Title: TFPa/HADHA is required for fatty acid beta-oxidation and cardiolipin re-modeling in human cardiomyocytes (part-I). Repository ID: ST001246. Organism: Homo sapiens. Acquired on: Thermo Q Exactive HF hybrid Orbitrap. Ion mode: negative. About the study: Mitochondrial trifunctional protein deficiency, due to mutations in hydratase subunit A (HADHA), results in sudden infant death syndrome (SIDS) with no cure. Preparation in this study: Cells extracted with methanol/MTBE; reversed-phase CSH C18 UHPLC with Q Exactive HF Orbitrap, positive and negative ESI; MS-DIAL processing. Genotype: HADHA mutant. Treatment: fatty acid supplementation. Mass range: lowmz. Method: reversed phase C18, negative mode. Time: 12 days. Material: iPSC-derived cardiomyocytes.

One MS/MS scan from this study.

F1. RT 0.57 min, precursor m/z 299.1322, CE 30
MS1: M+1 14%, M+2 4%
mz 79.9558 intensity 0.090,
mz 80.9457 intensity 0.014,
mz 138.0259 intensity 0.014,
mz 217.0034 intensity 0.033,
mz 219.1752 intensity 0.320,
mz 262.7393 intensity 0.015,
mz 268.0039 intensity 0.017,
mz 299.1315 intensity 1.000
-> Ion formula probably C15H21O6-. The selected precursor is its M+2 isotope peak.
